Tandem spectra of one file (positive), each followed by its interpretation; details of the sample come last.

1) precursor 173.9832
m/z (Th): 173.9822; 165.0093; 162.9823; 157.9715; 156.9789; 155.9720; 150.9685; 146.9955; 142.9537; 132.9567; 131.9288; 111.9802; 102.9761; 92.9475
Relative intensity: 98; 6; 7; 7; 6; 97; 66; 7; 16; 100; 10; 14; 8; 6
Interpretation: Likely inorganic or metal-containing ion. RT 90 s.

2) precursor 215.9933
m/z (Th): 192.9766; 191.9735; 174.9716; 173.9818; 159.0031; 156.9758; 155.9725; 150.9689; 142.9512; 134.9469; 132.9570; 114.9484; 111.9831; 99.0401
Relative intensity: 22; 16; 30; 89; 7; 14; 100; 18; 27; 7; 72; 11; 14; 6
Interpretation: Likely inorganic or metal-containing ion. RT 90 s.

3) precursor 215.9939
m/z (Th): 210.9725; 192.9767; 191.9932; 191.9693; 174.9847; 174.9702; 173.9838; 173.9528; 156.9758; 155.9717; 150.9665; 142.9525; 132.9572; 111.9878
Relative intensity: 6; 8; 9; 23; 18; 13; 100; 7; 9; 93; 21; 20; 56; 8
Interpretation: Likely inorganic or metal-containing ion. RT 91 s.

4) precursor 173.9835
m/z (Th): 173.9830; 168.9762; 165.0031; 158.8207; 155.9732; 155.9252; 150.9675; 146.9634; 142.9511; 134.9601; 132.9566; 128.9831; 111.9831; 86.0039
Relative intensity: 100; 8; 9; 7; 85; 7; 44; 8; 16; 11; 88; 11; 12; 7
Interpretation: Likely inorganic or metal-containing ion. RT 92 s.

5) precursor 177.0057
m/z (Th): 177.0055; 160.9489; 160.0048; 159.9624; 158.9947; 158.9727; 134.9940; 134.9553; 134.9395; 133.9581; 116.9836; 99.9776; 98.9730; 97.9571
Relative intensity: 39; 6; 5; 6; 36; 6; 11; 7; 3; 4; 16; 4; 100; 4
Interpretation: Likely inorganic or metal-containing ion. RT 93 s.

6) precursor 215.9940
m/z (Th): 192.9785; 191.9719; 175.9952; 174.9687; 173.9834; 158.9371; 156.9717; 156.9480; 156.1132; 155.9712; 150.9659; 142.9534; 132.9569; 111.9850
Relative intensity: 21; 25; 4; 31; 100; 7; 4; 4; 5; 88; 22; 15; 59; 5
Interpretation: Likely inorganic or metal-containing ion. RT 93 s.

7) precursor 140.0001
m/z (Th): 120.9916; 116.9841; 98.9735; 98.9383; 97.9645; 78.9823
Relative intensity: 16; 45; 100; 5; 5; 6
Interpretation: Likely inorganic or metal-containing ion. RT 94 s.

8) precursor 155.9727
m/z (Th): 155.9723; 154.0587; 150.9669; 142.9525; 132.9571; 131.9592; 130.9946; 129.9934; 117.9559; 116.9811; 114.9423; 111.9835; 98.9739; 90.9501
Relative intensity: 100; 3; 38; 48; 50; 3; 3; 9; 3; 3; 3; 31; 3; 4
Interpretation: Likely inorganic or metal-containing ion. RT 95 s.

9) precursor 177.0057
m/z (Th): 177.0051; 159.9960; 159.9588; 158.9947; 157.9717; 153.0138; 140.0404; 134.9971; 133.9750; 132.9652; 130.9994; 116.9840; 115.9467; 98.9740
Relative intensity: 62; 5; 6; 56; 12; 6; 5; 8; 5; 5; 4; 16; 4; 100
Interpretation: Likely inorganic or metal-containing ion. RT 95 s.

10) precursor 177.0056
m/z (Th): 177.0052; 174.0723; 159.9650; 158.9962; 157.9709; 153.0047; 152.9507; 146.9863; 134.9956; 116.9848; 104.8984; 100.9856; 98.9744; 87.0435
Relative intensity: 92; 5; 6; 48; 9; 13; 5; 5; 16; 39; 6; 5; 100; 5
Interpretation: Likely inorganic or metal-containing ion. RT 96 s.

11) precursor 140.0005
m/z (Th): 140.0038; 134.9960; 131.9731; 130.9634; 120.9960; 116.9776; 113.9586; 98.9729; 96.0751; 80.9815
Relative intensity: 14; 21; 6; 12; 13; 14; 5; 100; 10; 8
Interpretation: Tentative composition C2H6NO4S+. A better scan would help confirm this. Some main peaks are unassigned, so the spectrum may be mixed. RT 96 s.

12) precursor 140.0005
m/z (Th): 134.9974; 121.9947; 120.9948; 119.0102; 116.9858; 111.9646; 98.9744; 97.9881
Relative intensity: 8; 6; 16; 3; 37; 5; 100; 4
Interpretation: Likely inorganic or metal-containing ion. RT 97 s.

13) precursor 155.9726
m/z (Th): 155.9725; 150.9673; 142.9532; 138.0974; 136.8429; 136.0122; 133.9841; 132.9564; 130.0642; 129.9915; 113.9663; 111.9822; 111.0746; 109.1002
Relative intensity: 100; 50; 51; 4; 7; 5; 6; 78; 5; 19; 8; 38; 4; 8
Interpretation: Likely inorganic or metal-containing ion. RT 98 s.

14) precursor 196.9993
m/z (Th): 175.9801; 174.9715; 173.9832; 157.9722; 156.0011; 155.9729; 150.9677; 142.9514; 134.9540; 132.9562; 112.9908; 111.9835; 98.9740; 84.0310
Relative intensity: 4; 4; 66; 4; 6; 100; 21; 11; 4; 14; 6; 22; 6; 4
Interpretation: Likely inorganic or metal-containing ion. RT 98 s.

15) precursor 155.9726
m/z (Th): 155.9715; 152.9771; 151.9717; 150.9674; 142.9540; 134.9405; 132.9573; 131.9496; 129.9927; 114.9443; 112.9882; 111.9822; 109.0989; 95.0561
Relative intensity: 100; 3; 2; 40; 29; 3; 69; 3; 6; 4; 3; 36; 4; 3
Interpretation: Likely inorganic or metal-containing ion. RT 99 s.

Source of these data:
Source: Mus musculus
MS platform: maXis
Health: autism spectrum disorder model
Dataset: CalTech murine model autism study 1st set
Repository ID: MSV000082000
